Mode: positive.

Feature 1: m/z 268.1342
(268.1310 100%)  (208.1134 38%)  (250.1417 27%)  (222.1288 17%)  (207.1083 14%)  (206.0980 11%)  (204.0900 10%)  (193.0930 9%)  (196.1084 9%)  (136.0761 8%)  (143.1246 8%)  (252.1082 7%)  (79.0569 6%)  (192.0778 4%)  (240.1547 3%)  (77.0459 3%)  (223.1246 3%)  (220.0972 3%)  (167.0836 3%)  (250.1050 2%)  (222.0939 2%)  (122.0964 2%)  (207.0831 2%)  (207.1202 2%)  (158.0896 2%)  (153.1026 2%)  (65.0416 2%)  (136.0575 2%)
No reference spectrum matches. No formula scored well. Precursor loses CH2O2 to 222.1288, C2H4O2 to 208.1134. Low-mass fragments fit 122.0964 C8H12N+. It comes off at 564 s.

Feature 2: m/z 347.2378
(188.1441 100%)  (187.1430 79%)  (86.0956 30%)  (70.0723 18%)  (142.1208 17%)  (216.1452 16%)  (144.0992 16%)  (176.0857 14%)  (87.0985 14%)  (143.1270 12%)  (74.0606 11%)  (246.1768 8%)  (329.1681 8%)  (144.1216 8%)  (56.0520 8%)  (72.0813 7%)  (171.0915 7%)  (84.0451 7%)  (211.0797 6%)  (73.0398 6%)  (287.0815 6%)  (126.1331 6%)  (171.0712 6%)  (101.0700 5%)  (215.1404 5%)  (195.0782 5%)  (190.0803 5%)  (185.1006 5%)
Ion formula probably C16H32N3O5+. The selected precursor is its M+1 isotope peak. It comes off at 576 s.

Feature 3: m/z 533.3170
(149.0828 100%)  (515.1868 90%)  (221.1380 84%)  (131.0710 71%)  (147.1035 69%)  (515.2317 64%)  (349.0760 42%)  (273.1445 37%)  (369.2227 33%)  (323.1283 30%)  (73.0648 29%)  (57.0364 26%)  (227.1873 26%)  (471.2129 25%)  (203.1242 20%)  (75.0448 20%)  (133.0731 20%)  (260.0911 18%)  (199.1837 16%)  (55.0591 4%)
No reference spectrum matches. No formula scored well. Low-mass fragments fit 131.0710 C6H11O3+, 75.0448 C3H7O2+. It comes off at 566 s.

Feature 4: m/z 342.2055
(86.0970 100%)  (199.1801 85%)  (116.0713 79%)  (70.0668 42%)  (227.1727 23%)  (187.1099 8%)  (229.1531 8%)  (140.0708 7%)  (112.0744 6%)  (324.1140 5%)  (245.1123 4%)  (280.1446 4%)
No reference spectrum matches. No formula scored well. Low-mass fragments fit 116.0713 C5H10NO2+, 86.0970 C5H12N+. It comes off at 576 s.

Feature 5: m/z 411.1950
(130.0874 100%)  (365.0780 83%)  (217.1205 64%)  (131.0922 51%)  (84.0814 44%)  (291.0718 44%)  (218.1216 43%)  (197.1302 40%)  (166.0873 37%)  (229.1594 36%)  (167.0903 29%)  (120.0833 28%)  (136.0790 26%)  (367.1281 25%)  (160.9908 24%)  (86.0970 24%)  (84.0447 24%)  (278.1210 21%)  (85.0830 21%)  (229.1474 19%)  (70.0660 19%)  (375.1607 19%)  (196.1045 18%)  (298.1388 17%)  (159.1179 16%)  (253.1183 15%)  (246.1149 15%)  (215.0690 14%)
C19H28N3O7+; most likely C19H27N3O7 as [M+H]+. No structure assigned. The selected precursor is its M+1 isotope peak. Estimated probability 0.77. It comes off at 576 s.

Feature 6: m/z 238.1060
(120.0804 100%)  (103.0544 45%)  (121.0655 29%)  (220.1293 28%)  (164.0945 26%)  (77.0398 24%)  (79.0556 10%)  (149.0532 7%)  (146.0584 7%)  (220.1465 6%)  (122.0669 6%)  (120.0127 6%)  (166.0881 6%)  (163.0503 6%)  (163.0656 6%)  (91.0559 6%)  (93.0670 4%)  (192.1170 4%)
C12H16NO4+; most likely C12H15NO4 as [M+H]+. No structure assigned. Estimated probability 0.89. It comes off at 576 s.
Candidates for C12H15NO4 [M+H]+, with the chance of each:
ethoxycarbonyl (2R)-2-amino-3-phenylpropanoate, CCOC(=O)OC(=O)C(N)Cc1ccccc1, p=0.07
N-lactoyl-phenylalanine, CC(O)C(=O)NC(Cc1ccccc1)C(=O)O, p=0.07
2-hydroxypropanoyl (2S)-2-amino-3-phenylpropanoate, CC(O)C(=O)OC(=O)C(N)Cc1ccccc1, p=0.04
something else, p=0.82
Assigned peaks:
121.0655 C8H9O+
120.0804 C8H10N+
103.0544 C8H7+
77.0398 C6H5+

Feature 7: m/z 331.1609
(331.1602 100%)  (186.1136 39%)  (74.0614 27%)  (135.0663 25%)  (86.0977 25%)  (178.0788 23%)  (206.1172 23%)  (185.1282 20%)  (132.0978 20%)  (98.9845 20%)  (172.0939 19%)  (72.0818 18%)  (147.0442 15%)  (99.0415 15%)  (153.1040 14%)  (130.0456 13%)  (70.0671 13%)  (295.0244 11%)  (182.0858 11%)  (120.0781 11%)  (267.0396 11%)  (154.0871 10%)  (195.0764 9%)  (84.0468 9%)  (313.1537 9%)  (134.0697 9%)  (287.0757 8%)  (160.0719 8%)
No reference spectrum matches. No formula scored well. Low-mass fragments fit 154.0871 C8H12NO2+, 86.0977 C5H12N+, 72.0818 C4H10N+. It comes off at 579 s.

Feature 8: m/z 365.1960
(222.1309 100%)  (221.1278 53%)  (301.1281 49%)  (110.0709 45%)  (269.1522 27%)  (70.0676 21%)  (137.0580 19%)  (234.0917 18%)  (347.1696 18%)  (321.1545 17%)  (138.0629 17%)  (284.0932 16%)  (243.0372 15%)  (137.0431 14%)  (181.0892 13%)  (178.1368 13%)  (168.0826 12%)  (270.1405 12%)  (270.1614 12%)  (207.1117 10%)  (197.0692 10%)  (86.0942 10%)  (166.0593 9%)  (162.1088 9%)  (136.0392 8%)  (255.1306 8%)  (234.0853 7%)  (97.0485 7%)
Ion formula probably C20H29O6+. The call may need more than this one scan. Much of the strong signal is not assigned to this ion. It comes off at 573 s.

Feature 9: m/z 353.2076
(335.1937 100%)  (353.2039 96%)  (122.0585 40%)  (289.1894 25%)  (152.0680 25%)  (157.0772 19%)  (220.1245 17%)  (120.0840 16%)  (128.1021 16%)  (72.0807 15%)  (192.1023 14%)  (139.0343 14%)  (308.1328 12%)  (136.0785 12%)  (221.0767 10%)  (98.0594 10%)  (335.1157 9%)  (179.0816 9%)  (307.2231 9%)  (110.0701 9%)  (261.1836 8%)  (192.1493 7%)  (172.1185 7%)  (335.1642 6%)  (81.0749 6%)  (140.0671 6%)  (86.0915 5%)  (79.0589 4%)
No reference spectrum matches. No formula scored well. Low-mass fragments fit 172.1185 C6H14N5O+, 72.0807 C4H10N+. It comes off at 568 s.

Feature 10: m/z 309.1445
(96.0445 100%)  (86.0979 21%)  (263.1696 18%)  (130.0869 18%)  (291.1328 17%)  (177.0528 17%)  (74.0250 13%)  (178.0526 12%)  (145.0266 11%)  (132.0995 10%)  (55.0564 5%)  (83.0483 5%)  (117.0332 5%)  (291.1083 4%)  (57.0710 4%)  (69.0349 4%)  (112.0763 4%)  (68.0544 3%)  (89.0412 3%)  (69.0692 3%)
Ion formula probably C15H21N2O5+. The call may need more than this one scan. Estimated probability 0.77. It comes off at 574 s.
Assigned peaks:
291.1328 C15H19N2O4+ (loss of H2O)
130.0869 C6H12NO2+
117.0332 C8H5O+
96.0445 C5H6NO+
83.0483 C5H7O+
57.0710 C4H9+

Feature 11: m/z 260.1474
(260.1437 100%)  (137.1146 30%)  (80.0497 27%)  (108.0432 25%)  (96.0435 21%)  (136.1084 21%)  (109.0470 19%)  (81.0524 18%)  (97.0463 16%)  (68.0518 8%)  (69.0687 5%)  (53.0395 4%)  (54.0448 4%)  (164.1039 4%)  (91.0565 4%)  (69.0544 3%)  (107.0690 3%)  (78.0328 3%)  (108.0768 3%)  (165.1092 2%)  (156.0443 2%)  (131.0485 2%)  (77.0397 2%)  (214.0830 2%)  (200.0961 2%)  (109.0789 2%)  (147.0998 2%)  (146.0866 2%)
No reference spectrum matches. No formula scored well. Low-mass fragments fit 80.0497 C5H6N+, 77.0397 C6H5+, 53.0395 C4H5+. It comes off at 574 s.

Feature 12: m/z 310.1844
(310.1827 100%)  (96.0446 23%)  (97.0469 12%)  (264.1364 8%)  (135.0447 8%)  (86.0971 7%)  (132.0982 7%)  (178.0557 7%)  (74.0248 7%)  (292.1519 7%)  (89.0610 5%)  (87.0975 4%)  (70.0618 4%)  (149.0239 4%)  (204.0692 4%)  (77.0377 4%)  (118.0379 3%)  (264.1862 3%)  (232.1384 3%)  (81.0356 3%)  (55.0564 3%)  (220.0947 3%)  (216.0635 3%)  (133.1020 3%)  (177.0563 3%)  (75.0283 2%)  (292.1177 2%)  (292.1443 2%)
Ion formula probably C16H25N2O4+. The selected precursor is its M+1 isotope peak. Estimated probability 0.64. It comes off at 576 s.

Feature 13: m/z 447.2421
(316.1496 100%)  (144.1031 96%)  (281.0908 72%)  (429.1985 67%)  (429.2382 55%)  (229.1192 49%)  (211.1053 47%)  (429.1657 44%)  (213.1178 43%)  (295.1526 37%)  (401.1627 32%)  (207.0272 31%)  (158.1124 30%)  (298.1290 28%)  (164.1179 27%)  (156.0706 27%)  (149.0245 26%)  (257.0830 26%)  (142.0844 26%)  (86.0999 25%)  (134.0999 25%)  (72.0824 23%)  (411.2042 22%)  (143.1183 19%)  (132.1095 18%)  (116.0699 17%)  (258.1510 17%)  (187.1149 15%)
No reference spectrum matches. No formula scored well. Low-mass fragments fit 164.1179 C9H14N3+, 144.1031 C7H14NO2+, 116.0699 C5H10NO2+. It comes off at 564 s.

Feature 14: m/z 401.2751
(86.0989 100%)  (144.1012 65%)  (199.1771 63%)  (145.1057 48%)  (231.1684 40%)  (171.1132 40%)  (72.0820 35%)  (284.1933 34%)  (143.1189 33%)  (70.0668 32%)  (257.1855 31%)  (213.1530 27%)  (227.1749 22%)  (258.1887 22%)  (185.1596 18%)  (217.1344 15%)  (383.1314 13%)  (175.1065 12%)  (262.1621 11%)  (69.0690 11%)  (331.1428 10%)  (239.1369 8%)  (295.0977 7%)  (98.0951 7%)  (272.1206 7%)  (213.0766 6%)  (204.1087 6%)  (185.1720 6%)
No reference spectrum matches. No formula scored well. Low-mass fragments fit 143.1189 C7H15N2O+, 72.0820 C4H10N+, 69.0690 C5H9+. It comes off at 570 s.

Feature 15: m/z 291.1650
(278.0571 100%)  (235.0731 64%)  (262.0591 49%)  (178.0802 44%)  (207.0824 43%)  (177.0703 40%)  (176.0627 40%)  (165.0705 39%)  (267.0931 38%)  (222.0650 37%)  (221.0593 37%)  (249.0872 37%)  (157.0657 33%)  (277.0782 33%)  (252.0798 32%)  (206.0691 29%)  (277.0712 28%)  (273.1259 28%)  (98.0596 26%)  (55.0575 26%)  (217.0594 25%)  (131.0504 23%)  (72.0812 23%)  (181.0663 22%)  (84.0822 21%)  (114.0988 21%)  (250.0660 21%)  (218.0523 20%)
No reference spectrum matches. No formula scored well. Low-mass fragments fit 72.0812 C4H10N+. It comes off at 576 s.

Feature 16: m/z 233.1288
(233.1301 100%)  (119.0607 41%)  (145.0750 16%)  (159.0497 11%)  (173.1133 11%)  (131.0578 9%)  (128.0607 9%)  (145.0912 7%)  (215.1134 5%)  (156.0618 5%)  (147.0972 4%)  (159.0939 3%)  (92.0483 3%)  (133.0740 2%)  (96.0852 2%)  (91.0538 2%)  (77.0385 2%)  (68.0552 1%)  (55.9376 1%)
Ion formula probably C13H17N2O2+. It comes off at 576 s.

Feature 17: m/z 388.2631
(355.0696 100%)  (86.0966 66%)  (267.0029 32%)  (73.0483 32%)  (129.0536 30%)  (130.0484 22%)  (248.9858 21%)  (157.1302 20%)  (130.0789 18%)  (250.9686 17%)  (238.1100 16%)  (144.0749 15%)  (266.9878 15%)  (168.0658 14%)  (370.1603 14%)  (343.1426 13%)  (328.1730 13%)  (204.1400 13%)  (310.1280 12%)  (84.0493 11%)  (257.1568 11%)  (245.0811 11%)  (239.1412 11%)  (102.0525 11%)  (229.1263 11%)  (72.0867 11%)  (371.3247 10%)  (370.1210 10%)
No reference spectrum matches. No formula scored well. Low-mass fragments fit 86.0966 C5H12N+. It comes off at 579 s.

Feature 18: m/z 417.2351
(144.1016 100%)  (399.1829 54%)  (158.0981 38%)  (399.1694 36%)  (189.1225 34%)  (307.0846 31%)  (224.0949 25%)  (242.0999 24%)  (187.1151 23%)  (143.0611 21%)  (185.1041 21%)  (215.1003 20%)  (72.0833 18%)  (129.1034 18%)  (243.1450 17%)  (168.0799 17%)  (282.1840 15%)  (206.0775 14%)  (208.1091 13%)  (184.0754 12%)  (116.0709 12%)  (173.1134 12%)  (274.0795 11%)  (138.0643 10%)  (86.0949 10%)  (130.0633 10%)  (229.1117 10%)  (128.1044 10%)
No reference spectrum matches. No formula scored well. Low-mass fragments fit 129.1034 C6H13N2O+, 116.0709 C5H10NO2+. It comes off at 573 s.

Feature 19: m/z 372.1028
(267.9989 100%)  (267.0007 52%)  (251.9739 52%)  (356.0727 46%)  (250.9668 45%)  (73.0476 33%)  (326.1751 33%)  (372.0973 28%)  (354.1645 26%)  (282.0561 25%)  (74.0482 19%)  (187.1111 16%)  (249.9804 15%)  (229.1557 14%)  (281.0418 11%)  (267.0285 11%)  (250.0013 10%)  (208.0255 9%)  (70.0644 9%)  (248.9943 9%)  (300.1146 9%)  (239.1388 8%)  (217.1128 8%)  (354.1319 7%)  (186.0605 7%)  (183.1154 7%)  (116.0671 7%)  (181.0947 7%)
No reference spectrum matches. No formula scored well. Precursor loses C3H9NO2 to 281.0418. Low-mass fragments fit 70.0644 C4H8N+. It comes off at 566 s.

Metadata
Source given for the study: vinegar
Mass spectrometer: Agilent 5977B,  TripleTOF5600
This injection: material: commercial vinegar
Project: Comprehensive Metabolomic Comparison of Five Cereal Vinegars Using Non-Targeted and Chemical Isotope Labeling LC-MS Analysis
